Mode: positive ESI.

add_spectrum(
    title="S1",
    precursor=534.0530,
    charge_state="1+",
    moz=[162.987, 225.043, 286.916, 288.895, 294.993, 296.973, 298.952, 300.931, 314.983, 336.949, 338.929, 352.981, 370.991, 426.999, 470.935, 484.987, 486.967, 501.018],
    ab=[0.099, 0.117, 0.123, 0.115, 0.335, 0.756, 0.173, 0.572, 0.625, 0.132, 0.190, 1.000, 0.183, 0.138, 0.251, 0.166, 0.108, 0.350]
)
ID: Reads as inorganic or metal-containing ion. tR 6.7 min.

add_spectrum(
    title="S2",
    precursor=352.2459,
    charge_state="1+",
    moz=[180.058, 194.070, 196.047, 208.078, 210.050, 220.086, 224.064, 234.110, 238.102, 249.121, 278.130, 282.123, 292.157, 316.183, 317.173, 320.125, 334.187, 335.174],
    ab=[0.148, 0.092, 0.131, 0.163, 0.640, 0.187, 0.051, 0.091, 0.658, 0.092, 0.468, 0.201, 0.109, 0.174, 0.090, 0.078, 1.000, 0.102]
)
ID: Composition C18H35NNaO4+; not identified further. Another ion of the same compound would help confirm this. Much of the strong signal is not assigned to this ion. tR 6.7 min.

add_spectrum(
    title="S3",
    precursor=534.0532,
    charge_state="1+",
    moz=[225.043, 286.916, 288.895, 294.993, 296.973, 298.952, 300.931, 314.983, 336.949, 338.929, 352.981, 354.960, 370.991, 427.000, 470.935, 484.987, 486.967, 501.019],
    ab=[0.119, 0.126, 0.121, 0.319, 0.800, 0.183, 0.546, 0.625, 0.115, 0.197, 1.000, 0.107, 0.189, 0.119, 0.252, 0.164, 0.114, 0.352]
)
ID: Reads as inorganic or metal-containing ion. tR 6.7 min.

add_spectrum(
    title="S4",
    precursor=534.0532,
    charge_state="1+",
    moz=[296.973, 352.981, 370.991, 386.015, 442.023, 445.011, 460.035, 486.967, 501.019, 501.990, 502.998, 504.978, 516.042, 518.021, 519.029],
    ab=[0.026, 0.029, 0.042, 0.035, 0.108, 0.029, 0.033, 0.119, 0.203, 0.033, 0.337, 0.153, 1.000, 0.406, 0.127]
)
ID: Reads as inorganic or metal-containing ion. A better scan would help confirm this. tR 6.7 min.

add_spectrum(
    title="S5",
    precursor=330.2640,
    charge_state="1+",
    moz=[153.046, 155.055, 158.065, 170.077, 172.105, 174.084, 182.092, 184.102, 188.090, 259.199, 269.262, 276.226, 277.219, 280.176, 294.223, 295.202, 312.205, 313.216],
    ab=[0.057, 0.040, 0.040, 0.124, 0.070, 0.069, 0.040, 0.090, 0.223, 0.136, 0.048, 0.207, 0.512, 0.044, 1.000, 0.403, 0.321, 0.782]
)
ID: Best ion formula, uncertain: C18H36NO4+. Much of the strong signal is not assigned to this ion. tR 6.9 min.

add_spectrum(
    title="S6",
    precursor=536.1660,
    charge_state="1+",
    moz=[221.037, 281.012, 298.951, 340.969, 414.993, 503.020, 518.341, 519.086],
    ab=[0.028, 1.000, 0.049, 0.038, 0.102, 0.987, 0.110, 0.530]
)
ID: Reads as siloxane background ion. A better scan would help confirm this. tR 6.9 min.

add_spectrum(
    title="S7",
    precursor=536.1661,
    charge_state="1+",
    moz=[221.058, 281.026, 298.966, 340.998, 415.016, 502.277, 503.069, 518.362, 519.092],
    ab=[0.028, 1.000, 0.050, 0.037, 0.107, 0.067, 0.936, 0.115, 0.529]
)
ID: Reads as siloxane background ion. A better scan would help confirm this. tR 6.9 min.

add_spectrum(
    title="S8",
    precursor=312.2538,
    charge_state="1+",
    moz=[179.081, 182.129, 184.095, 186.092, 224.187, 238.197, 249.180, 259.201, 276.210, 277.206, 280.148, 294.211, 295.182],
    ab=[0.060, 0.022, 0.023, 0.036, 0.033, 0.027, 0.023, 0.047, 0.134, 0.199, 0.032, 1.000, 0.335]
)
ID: Composition C18H34NO3+; not identified further. A better scan would help confirm this. Much of the strong signal is not assigned to this ion. tR 7.0 min.

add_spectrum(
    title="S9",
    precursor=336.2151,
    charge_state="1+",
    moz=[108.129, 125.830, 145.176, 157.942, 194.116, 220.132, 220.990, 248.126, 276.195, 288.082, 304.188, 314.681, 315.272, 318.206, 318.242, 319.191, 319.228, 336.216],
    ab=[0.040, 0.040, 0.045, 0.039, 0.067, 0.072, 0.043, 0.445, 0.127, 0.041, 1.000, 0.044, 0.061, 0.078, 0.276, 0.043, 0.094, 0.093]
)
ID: Mass differences fit CH4O to 304.188. No confident formula. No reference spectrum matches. tR 7.0 min.

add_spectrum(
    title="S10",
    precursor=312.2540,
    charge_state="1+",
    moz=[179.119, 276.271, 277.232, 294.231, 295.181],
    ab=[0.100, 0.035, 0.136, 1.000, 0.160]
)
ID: Composition C18H34NO3+; not identified further. A better scan would help confirm this. Much of the strong signal is not assigned to this ion. tR 7.0 min.

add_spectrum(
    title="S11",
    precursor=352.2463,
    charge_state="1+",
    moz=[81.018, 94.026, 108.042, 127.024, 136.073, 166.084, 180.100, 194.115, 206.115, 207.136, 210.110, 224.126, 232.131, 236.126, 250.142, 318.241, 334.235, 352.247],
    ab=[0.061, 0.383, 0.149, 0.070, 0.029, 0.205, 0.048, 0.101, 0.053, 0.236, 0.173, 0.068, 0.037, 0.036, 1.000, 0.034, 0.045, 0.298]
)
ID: Best ion formula, uncertain: C18H35NNaO4+. tR 7.0 min.
Fragment ions: m/z 81.018 CH5O4+; m/z 94.026 C3H5NNaO+; m/z 108.042 C4H7NNaO+; m/z 166.084 C7H13NNaO2+; m/z 180.100 C8H15NNaO2+; m/z 194.115 C9H17NNaO2+; m/z 206.115 C10H17NNaO2+; m/z 207.136 C11H20NaO2+; m/z 210.110 C9H17NNaO3+; m/z 224.126 C10H19NNaO3+; m/z 250.142 C12H21NNaO3+; m/z 334.235 C18H33NNaO3+ loss of H2O; m/z 352.247 precursor

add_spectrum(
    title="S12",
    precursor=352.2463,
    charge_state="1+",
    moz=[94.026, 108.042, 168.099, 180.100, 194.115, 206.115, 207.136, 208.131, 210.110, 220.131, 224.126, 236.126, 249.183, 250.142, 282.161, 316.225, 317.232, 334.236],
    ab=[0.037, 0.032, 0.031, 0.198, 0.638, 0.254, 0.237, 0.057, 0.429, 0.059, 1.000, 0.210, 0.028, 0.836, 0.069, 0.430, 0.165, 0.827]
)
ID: Best ion formula, uncertain: C18H35NNaO4+. tR 7.0 min.
Fragment ions: m/z 180.100 C8H15NNaO2+; m/z 194.115 C9H17NNaO2+; m/z 206.115 C10H17NNaO2+; m/z 207.136 C11H20NaO2+; m/z 208.131 C10H19NNaO2+; m/z 210.110 C9H17NNaO3+; m/z 220.131 C11H19NNaO2+; m/z 224.126 C10H19NNaO3+; m/z 236.126 C11H19NNaO3+; m/z 250.142 C12H21NNaO3+; m/z 334.236 C18H33NNaO3+ loss of H2O

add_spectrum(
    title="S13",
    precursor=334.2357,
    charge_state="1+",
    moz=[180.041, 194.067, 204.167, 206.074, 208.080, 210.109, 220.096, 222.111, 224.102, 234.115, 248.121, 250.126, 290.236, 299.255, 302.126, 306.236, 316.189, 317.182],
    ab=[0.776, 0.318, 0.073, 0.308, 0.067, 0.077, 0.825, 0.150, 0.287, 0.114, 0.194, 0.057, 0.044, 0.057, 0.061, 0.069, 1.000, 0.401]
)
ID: Composition C18H33NNaO3+; not identified further. Another ion of the same compound would help confirm this. Much of the strong signal is not assigned to this ion. tR 7.0 min.

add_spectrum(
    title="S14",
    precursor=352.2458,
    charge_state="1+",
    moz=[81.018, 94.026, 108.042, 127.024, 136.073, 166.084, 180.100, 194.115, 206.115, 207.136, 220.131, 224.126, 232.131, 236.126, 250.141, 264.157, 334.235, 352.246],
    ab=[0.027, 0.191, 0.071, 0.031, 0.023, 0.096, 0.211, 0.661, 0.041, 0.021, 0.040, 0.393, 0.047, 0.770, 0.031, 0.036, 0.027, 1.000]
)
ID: Ion C18H35NNaO4+, likely [M+Na]+ of C18H35NO4; structure open. tR 7.0 min.
Fragment ions: m/z 94.026 C3H5NNaO+; m/z 108.042 C4H7NNaO+; m/z 166.084 C7H13NNaO2+; m/z 180.100 C8H15NNaO2+; m/z 194.115 C9H17NNaO2+; m/z 206.115 C10H17NNaO2+; m/z 220.131 C11H19NNaO2+; m/z 224.126 C10H19NNaO3+; m/z 236.126 C11H19NNaO3+; m/z 250.141 C12H21NNaO3+; m/z 264.157 C13H23NNaO3+ loss of C5H12O; m/z 352.246 precursor

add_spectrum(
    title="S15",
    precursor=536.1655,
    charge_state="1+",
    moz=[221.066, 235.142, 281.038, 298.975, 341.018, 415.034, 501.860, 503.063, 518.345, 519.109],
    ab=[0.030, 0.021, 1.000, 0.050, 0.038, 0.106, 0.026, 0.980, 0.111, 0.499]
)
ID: Reads as siloxane background ion. A better scan would help confirm this. tR 7.0 min.

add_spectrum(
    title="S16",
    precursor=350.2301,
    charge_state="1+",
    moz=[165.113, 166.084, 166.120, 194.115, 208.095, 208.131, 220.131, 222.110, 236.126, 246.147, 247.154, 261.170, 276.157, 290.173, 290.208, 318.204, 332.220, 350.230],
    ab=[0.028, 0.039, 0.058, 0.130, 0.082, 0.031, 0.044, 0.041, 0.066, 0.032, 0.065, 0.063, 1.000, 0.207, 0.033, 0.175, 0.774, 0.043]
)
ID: Best ion formula, uncertain: C18H33NNaO4+. tR 7.1 min.
Fragment ions: m/z 166.120 C8H17NNaO+; m/z 194.115 C9H17NNaO2+; m/z 208.095 C9H15NNaO3+; m/z 220.131 C11H19NNaO2+; m/z 222.110 C10H17NNaO3+; m/z 236.126 C11H19NNaO3+; m/z 276.157 C14H23NNaO3+ loss of C4H10O; m/z 290.173 C15H25NNaO3+ loss of C3H8O; m/z 318.204 C17H29NNaO3+ loss of CH4O; m/z 332.220 C18H31NNaO3+ loss of H2O; m/z 350.230 precursor

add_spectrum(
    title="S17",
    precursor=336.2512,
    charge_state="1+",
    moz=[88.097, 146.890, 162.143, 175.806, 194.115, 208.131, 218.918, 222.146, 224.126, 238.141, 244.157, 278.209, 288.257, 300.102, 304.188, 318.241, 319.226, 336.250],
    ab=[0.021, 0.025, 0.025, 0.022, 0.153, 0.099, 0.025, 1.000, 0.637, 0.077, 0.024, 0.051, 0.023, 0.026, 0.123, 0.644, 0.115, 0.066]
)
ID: Best ion formula, uncertain: C18H35NNaO3+. tR 7.2 min.
Candidates for C18H35NO3 [M+Na]+, with the chance of each: octyl 8-acetamidooctanoate, CCCCCCCCOC(=O)CCCCCCCNC(C)=O (0.11); not listed (0.89)
Fragment ions: m/z 194.115 C9H17NNaO2+; m/z 208.131 C10H19NNaO2+; m/z 222.146 C11H21NNaO2+; m/z 224.126 C10H19NNaO3+; m/z 238.141 C11H21NNaO3+ loss of C7H14; m/z 278.209 C15H29NNaO2+ loss of C3H6O; m/z 318.241 C18H33NNaO2+ loss of H2O; m/z 336.250 precursor

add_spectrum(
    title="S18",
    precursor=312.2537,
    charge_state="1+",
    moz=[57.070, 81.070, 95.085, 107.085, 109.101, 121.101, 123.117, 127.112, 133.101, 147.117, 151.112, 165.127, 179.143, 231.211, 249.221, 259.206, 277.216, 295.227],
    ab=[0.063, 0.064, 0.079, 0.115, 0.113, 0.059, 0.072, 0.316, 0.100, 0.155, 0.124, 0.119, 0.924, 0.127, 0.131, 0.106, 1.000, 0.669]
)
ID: Ion C18H34NO3+, likely [M+NH4]+ of C18H30O3; structure open. Class: Hydroxy acids and derivatives. tR 7.2 min.
Candidates for C18H30O3 [M+NH4]+, with the chance of each: 7-(5-heptylfuran-2-yl)heptanoic acid, CCCCCCCc1ccc(CCCCCCC(=O)O)o1 (0.14); not listed (0.86)
Fragment ions: m/z 57.070 C4H9+; m/z 81.070 C6H9+; m/z 95.085 C7H11+; m/z 107.085 C8H11+; m/z 109.101 C8H13+; m/z 121.101 C9H13+; m/z 123.117 C9H15+; m/z 127.112 C8H15O+; m/z 133.101 C10H13+; m/z 147.117 C11H15+; m/z 151.112 C10H15O+; m/z 165.127 C11H17O+; m/z 179.143 C12H19O+; m/z 231.211 C17H27+ loss of CH7NO3; m/z 249.221 C17H29O+ loss of CH5NO2; m/z 259.206 C18H27O+ loss of 2 H2O + NH3; m/z 277.216 C18H29O2+ loss of H2O + NH3; m/z 295.227 C18H31O3+ loss of NH3

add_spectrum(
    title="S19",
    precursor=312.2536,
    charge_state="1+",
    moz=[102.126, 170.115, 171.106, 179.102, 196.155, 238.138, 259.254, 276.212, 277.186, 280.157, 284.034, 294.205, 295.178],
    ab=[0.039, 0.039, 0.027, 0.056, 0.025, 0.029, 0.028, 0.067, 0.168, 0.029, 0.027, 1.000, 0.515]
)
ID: Composition C18H34NO3+; not identified further. A better scan would help confirm this. Much of the strong signal is not assigned to this ion. tR 7.2 min.

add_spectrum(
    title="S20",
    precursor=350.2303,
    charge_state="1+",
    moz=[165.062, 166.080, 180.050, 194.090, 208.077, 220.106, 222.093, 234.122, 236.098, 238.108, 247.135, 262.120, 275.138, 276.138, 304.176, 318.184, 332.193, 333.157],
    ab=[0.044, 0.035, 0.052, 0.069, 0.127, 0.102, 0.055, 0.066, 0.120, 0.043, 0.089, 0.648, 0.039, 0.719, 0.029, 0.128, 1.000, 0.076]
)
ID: Composition C18H33NNaO4+; not identified further. A better scan would help confirm this. Much of the strong signal is not assigned to this ion. tR 7.3 min.

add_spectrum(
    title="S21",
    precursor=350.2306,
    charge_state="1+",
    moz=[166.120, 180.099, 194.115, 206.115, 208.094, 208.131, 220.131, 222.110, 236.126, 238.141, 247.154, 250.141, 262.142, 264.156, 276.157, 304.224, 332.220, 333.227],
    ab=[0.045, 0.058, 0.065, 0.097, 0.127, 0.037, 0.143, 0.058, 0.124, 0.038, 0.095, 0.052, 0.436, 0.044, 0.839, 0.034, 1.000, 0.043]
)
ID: Best ion formula, uncertain: C18H33NNaO4+. tR 7.3 min.
Fragment ions: m/z 166.120 C8H17NNaO+; m/z 180.099 C8H15NNaO2+; m/z 194.115 C9H17NNaO2+; m/z 206.115 C10H17NNaO2+; m/z 208.094 C9H15NNaO3+; m/z 220.131 C11H19NNaO2+; m/z 222.110 C10H17NNaO3+; m/z 236.126 C11H19NNaO3+; m/z 250.141 C12H21NNaO3+; m/z 262.142 C13H21NNaO3+ loss of C5H12O; m/z 264.156 C13H23NNaO3+ loss of C5H10O; m/z 276.157 C14H23NNaO3+ loss of C4H10O; m/z 332.220 C18H31NNaO3+ loss of H2O

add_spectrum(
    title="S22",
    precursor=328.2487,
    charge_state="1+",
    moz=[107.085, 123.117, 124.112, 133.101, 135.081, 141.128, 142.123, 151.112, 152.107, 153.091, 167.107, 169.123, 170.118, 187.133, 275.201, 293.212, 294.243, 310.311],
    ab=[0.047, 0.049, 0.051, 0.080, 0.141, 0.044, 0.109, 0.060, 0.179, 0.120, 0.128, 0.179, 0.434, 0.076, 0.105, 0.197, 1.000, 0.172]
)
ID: Best ion formula, uncertain: C18H34NO4+. tR 7.3 min.
Fragment ions: m/z 107.085 C8H11+; m/z 123.117 C9H15+; m/z 124.112 C8H14N+; m/z 133.101 C10H13+; m/z 135.081 C9H11O+; m/z 141.128 C9H17O+; m/z 142.123 C8H16NO+; m/z 151.112 C10H15O+; m/z 152.107 C9H14NO+; m/z 153.091 C9H13O2+; m/z 167.107 C10H15O2+; m/z 169.123 C10H17O2+; m/z 170.118 C9H16NO2+; m/z 187.133 C10H19O3+; m/z 275.201 C18H27O2+ loss of 2 H2O + NH3; m/z 293.212 C18H29O3+ loss of H2O + NH3

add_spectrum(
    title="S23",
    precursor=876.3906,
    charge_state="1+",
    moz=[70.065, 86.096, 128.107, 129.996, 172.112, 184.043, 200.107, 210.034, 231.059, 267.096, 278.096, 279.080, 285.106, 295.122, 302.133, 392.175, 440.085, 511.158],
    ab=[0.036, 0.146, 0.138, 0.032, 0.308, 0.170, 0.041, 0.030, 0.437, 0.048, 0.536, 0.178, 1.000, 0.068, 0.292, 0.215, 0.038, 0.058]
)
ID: Small ions: 172.112 C12H14N+, 128.107 C7H14NO+, 86.096 C5H12N+. No confident formula. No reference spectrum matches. tR 7.3 min.

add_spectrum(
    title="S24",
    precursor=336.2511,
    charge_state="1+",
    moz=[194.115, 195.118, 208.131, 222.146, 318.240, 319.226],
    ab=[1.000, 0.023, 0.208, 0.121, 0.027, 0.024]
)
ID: Best ion formula, uncertain: C18H35NNaO3+. A better scan would help confirm this. tR 7.4 min.
Fragment ions: m/z 194.115 C9H17NNaO2+; m/z 208.131 C10H19NNaO2+; m/z 222.146 C11H21NNaO2+

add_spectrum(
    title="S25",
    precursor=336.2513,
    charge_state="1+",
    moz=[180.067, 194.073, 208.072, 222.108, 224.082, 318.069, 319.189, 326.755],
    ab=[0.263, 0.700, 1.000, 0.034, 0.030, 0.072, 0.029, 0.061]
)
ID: Best ion formula, uncertain: C18H35NNaO3+. A better scan would help confirm this. Much of the strong signal is not assigned to this ion. tR 7.4 min.

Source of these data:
Organism or sample type: Cyanobacteria
Mass spectrometer: LTQ Orbitrap Elite
Preparation in this study: LTQ Orbitrap Elite, high-resolution Orbitrap readout; targeted and DDA MS2 and MS3 with HCD and CID fragmentation.
Study design: High-resolution MS2 and MS3 fragmentation experiments on the cyanobacterial natural product toronamide, acquired in targeted and data-dependent modes with HCD and CID. The runs compare acquisition methods rather than biological conditions.
Run type: standard
Material: toronamide
Method: MS2 CID and HCD
Dataset: Toronamide high-resolution MS2 and MS3
Keywords: Toronamide, MS3, Fragmentation Trees
